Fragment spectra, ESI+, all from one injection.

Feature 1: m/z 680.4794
+ (<5%): m/z 338.2825
++ (5-20%): m/z 91.0548 [C7H7+], 153.0737, 161.1372, 184.0736 [C5H15NO4P+], 197.1225, 307.1115, 328.0874, 365.1735, 384.1505, 385.1503, 439.3714, 497.2779 [C30H42O4P+], 552.3266 [C33H47NO4P+], 663.3918, 664.4464 [C41H63NO4P+ (CH4 lost)]
+++ (20-50%): m/z 147.1203, 251.0495, 440.2144, 496.2708, 551.3304 [C34H48O4P+], 607.3967 [C38H56O4P+ (C4H11N lost)], 608.3965, 663.4529 [C42H64O4P+ (NH3 lost)]
++++ (>50%): m/z 327.0787, 383.1397 [C22H24O4P+], 439.2058 [C26H32O4P+], 495.2683 [C30H40O4P+]
Call: [M+NH4]+ of C42H63O4P; best candidate, uncertain: Tris(2,4-di-tert-butylphenyl)phosphate, CC(C)(C)c1ccc(OP(=O)(Oc2ccc(C(C)(C)C)cc2C(C)(C)C)Oc2ccc(C(C)(C)C)cc2C(C)(C)C)c(C(C)(C)C)c1. Class: Organic phosphoric acids and derivatives. Estimated probability 0.69. RT 423 s.
Chance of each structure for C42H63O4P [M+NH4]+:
Tris(2,4-di-tert-butylphenyl)phosphate, CC(C)(C)c1ccc(OP(=O)(Oc2ccc(C(C)(C)C)cc2C(C)(C)C)Oc2ccc(C(C)(C)C)cc2C(C)(C)C)c(C(C)(C)C)c1 (0.69)
none of these (0.31)

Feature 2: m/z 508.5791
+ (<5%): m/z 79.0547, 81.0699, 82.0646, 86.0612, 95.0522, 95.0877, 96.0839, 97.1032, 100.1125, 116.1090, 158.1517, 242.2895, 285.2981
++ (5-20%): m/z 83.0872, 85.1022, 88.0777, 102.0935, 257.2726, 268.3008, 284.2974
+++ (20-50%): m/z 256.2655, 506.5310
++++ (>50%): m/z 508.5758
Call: Low-mass fragments fit 86.0612 C4H8NO+, 85.1022 C6H13+, 83.0872 C6H11+. RT 436 s.

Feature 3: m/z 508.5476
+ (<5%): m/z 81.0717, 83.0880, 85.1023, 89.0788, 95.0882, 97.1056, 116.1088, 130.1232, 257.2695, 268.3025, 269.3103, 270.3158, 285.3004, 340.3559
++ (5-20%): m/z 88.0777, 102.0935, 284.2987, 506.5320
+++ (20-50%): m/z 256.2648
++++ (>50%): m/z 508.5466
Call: [M+H]+ of C34H69NO; a weak lead is N-octadecylhexadecanamide, CCCCCCCCCCCCCCCCCCNC(=O)CCCCCCCCCCCCCCC or something close to it. RT 439 s.

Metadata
Organism or sample type: Mus musculus
Acquired on: maXis
Study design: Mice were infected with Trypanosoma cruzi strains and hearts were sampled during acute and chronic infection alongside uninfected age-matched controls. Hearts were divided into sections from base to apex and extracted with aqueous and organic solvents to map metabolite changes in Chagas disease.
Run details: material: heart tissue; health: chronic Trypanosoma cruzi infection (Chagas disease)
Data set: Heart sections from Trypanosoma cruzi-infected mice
